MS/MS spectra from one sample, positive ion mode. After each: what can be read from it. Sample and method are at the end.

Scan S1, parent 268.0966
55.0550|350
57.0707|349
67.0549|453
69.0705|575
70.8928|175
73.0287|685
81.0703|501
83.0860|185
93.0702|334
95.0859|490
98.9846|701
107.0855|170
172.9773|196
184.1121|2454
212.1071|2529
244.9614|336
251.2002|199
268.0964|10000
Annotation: Best ion formula, uncertain: C16H14NO3+. May be an in-source fragment. RT 229 s.
Peak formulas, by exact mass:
55.0550 C4H7+
67.0549 C5H7+
73.0287 C3H5O2+
81.0703 C6H9+
93.0702 C7H9+
184.1121 C13H14N+ (C3O3 lost)
212.1071 C14H14NO+ (C2O2 lost)
268.0964 precursor

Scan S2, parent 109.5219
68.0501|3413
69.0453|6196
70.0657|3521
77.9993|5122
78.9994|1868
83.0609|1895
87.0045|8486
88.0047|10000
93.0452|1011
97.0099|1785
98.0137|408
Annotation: Formula: undetermined. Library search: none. RT 210 s.

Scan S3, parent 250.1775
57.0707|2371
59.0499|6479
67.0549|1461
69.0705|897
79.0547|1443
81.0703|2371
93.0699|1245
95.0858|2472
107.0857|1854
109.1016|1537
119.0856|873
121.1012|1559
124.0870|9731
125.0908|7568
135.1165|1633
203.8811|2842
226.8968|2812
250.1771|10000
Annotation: Ion formula C13H25NNaO2+; adduct and structure open. Another ion of the same compound would help confirm this. RT 193 s.
Peak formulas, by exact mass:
57.0707 C4H9+
59.0499 C3H7O+
67.0549 C5H7+
69.0705 C5H9+
79.0547 C6H7+
81.0703 C6H9+
93.0699 C7H9+
95.0858 C7H11+
107.0857 C8H11+
109.1016 C8H13+
119.0856 C9H11+
121.1012 C9H13+
135.1165 C10H15+
250.1771 precursor

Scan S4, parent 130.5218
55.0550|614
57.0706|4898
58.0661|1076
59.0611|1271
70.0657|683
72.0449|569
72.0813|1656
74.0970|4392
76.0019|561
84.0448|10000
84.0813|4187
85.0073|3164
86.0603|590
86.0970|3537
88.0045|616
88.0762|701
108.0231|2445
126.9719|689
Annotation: Formula: undetermined. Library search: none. RT 200 s.

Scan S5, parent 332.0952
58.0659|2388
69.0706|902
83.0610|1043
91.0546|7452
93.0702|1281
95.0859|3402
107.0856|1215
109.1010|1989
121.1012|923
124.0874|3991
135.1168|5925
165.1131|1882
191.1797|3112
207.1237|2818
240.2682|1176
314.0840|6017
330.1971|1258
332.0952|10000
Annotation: Best ion formula, uncertain: C11H19NNaO9+. This spectrum alone may not be enough to confirm it. RT 246 s.
Candidates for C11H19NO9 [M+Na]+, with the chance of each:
N-acetylneuraminate, CC(=O)NC1C(O)CC(O)(C(=O)O)OC1C(O)C(O)CO (0.20)
CC(O)C(O)C1OC(O)(C(=O)O)CC(O)C1NC(=O)CO (0.03)
none of these (0.77)
Peak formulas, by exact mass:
58.0659 C3H8N+
69.0706 C5H9+
91.0546 C7H7+
93.0702 C7H9+
95.0859 C7H11+
107.0856 C8H11+
109.1010 C8H13+
121.1012 C9H13+
165.1131 C7H17O4+
207.1237 C9H19O5+
314.0840 C11H17NNaO8+ (H2O lost)
332.0952 precursor

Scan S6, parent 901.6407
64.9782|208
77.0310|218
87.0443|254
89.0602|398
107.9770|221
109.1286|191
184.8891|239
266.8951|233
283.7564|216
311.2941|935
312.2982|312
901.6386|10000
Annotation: By mass alone: 89.0602 C4H9O2+, 87.0443 C4H7O2+. Commonly read as 89.0602 (polyethylene glycol unit), though other structures fit. Formula: undetermined. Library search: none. RT 253 s.

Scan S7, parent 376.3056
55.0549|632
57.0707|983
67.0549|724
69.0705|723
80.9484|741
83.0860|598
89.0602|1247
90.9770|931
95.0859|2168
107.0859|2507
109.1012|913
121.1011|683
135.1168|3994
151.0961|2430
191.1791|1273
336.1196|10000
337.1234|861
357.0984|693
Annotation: Likely formula C20H38O5 ([M+NH4]+, ion C20H42NO5+). RT 231 s.
Peak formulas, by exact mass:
55.0549 C4H7+
57.0707 C4H9+
67.0549 C5H7+
69.0705 C5H9+
83.0860 C6H11+
95.0859 C7H11+
107.0859 C8H11+
109.1012 C8H13+
121.1011 C9H13+
135.1168 C10H15+
151.0961 C6H15O4+
191.1791 C14H23+

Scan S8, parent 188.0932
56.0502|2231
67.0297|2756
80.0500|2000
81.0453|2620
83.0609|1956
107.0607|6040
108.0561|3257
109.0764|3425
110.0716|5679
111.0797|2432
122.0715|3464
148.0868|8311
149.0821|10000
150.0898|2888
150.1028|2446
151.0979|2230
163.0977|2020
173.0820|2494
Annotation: Best ion formula, uncertain: C9H10N5+. This spectrum alone may not be enough to confirm it. RT 271 s.
Peak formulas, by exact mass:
56.0502 C3H6N+
67.0297 C3H3N2+
80.0500 C5H6N+
81.0453 C4H5N2+
83.0609 C4H7N2+
107.0607 C6H7N2+ (C3H3N3 lost)
108.0561 C5H6N3+ (C4H4N2 lost)
110.0716 C5H8N3+ (C4H2N2 lost)
122.0715 C6H8N3+ (C3H2N2 lost)
148.0868 C8H10N3+ (CN2 lost)
149.0821 C7H9N4+ (C2HN lost)

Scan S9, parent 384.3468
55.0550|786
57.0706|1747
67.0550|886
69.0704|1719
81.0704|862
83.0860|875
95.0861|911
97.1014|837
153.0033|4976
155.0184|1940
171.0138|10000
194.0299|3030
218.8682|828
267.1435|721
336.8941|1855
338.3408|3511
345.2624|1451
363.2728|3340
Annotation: Best ion formula, uncertain: C23H46NO3+. Much of the strong signal is not assigned to this ion. RT 208 s.

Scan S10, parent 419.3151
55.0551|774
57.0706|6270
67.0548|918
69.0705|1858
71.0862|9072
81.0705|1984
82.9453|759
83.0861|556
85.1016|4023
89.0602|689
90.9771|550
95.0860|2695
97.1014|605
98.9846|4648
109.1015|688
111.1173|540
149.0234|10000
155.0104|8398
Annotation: Likely formula C26H42O4 ([M+H]+, ion C26H43O4+). RT 225 s.
Candidates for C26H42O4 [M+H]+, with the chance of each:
Maxacalcitol, C=C1C(=CC=C2CCCC3(C)C2CCC3C(C)OCCC(C)(C)O)CC(O)CC1O (0.36)
Diisononyl phthalate, CC(C)CCCCCCOC(=O)c1ccccc1C(=O)OCCCCCCC(C)C (0.06)
none of these (0.58)
Peak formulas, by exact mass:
55.0551 C4H7+
57.0706 C4H9+
67.0548 C5H7+
69.0705 C5H9+
71.0862 C5H11+
81.0705 C6H9+
83.0861 C6H11+
85.1016 C6H13+
95.0860 C7H11+
97.1014 C7H13+
109.1015 C8H13+
111.1173 C8H15+
149.0234 C8H5O3+

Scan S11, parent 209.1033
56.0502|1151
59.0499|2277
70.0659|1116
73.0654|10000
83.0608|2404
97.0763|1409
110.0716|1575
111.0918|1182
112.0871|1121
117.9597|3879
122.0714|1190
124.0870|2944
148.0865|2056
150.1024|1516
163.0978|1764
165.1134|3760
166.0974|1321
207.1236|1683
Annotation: Best ion formula, uncertain: C9H13N4O2+. This spectrum alone may not be enough to confirm it. RT 223 s.
Peak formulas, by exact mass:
56.0502 C3H6N+
59.0499 C3H7O+
70.0659 C4H8N+
73.0654 C4H9O+
83.0608 C4H7N2+
97.0763 C5H9N2+
110.0716 C5H8N3+ (C4H5NO2 lost)
111.0918 C6H11N2+ (C3H2N2O2 lost)
112.0871 C5H10N3+ (C4H3NO2 lost)
122.0714 C6H8N3+ (C3H5NO2 lost)
124.0870 C6H10N3+ (C3H3NO2 lost)
148.0865 C8H10N3+ (CH3NO2 lost)
150.1024 C8H12N3+ (CHNO2 lost)
163.0978 C8H11N4+ (CH2O2 lost)
165.1134 C8H13N4+ (CO2 lost)
166.0974 C8H12N3O+ (HNCO lost)

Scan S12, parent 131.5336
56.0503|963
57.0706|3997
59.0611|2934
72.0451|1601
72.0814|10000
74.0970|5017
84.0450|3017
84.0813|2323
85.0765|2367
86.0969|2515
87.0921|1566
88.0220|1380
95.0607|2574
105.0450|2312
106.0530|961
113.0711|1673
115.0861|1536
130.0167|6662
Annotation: Formula: undetermined. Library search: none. RT 273 s.

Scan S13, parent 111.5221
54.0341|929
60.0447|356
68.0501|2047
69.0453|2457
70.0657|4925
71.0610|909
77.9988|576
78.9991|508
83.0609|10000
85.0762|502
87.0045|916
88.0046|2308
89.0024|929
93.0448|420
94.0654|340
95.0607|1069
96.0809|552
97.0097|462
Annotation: Formula: undetermined. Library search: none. RT 227 s.

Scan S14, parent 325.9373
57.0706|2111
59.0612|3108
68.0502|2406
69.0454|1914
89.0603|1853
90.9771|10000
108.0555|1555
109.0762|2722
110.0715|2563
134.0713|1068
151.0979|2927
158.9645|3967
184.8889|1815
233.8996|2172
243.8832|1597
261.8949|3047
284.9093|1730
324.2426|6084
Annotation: By mass alone: 110.0715 C5H8N3+, 109.0762 C6H9N2+, 108.0555 C5H6N3+. Commonly read as 110.0715 (histidine immonium), though other structures fit. Formula: undetermined. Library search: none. RT 241 s.

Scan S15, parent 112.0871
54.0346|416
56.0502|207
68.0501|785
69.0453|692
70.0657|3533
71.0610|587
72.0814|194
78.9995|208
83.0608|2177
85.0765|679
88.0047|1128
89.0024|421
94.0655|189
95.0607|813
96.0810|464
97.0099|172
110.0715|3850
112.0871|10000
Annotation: Likely formula C5H9N3 ([M+H]+, ion C5H10N3+). RT 232 s.
Peak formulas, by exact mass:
54.0346 C3H4N+ (C2H6N2 lost)
56.0502 C3H6N+ (C2H4N2 lost)
68.0501 C4H6N+ (CH4N2 lost)
69.0453 C3H5N2+ (C2H5N lost)
70.0657 C4H8N+ (CH2N2 lost)
71.0610 C3H7N2+ (C2H3N lost)
72.0814 C4H10N+ (CN2 lost)
83.0608 C4H7N2+ (CH3N lost)
85.0765 C4H9N2+ (HCN lost)
95.0607 C5H7N2+ (NH3 lost)
112.0871 precursor

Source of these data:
Sample origin: Mus musculus
Mass spectrometer: Q Exactive
Run type: standard
Method: C8 column, positive mode, Q Exactive
Project: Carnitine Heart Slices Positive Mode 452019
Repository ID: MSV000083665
